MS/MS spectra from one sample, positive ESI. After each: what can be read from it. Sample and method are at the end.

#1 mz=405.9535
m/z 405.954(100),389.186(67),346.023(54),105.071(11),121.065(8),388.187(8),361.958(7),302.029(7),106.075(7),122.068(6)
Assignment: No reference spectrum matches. Formula: undetermined. By mass alone: 121.065 C8H9O+, 105.071 C8H9+. Retention time: 29 s.

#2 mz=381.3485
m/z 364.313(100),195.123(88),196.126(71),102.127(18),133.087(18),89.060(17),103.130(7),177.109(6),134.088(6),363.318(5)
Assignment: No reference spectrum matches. Formula: undetermined. By mass alone: 133.087 C6H13O3+, 89.060 C4H9O2+. Retention time: 105 s.

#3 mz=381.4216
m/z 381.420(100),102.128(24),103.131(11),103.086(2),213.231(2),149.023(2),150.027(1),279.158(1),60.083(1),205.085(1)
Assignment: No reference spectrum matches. Formula: undetermined. By mass alone: 103.086 C4H11N2O+, 102.128 C6H16N+. Retention time: 221 s.

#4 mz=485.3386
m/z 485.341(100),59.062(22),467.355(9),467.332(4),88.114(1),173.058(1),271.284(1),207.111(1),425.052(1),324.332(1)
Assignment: Ion formula probably C29H50KO3+. This ion alone may not settle the call. Retention time: 333 s.

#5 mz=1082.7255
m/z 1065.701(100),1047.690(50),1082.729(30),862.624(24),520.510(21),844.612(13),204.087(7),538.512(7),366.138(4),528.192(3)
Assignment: Ion formula probably C51H96N13O12+. Retention time: 342 s.
Annotated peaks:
- 1082.729: C51H96N13O12+ precursor
- 1065.701: C51H93N12O12+ (NH3 lost)
- 1047.690: C51H91N12O11+ (H2O + NH3 lost)

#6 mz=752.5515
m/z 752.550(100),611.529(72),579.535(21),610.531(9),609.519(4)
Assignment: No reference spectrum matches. Ranked ion formulas (unconfirmed): C41H80NNaO7P+ (score 0.24, explains 96%). Mass differences fit C2H8NO4P to 611.529. Retention time: 403 s.

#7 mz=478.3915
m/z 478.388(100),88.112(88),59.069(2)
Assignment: Ion formula probably C29H52NO4+. This scan alone may not settle the call. Retention time: 421 s.
Annotated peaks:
- 478.388: C29H52NO4+ precursor
- 88.112: C5H14N+

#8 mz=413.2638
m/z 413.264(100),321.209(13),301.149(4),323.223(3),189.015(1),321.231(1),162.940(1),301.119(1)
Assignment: Ion formula probably C19H42O7P+. May be an in-source fragment. Retention time: 436 s.

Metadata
Sample origin: Mus musculus
Study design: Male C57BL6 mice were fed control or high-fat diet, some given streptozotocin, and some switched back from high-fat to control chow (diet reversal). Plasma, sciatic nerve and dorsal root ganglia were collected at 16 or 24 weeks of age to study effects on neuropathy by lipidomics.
Sample: time: 16 weeks of age; strain: C57BL/6; treatment: high-fat diet plus streptozotocin; material: plasma
Project: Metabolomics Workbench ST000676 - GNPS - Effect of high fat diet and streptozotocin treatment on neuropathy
